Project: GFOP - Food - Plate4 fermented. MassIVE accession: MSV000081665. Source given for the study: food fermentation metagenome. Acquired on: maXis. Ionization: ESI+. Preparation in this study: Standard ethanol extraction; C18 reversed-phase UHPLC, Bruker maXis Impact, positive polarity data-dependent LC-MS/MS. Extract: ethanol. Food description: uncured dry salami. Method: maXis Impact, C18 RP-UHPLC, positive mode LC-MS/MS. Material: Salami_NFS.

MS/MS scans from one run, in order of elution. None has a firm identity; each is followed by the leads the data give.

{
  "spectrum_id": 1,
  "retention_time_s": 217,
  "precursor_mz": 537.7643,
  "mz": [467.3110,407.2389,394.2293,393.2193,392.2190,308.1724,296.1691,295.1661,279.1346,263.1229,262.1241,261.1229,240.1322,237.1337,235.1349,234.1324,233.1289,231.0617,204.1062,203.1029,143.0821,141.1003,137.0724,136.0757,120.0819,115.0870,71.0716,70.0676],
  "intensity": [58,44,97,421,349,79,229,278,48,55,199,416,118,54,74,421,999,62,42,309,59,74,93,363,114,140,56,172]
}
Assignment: Fragments with one fitting formula: 143.0821 C6H11N2O2+, 115.0870 C5H11N2O+.

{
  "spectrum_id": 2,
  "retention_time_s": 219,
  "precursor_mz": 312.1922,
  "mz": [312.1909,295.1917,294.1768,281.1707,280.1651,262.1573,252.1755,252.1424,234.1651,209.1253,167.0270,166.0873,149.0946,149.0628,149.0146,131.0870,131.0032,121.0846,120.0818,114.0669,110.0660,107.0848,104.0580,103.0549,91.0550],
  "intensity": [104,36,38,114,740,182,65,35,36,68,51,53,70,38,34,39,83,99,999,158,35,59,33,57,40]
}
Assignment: Fragments with one fitting formula: 166.0873 C9H12NO2+, 120.0818 C8H10N+, 103.0549 C8H7+.

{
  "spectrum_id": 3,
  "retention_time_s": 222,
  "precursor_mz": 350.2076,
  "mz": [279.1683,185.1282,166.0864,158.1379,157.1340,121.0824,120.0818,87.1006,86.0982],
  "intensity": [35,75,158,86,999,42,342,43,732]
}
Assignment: Likely Ile-Ala-Phe, CCC(C)C(N)C(=O)NC(C)C(=O)NC(Cc1ccccc1)C(=O)O or a close isomer (C18H27N3O4, [M+H]+). Class: Polypeptides.
Structure candidates for C18H27N3O4 [M+H]+, most likely first: 0.71 Ile-Ala-Phe, CCC(C)C(N)C(=O)NC(C)C(=O)NC(Cc1ccccc1)C(=O)O; 0.06 Leu-Ala-Phe, CC(C)CC(N)C(=O)NC(C)C(=O)NC(Cc1ccccc1)C(=O)O; 0.23 not listed
Fragment ions: 120.0818 C8H10N+; 157.1340 C8H17N2O+; 166.0864 C9H12NO2+; 185.1282 C9H17N2O2+
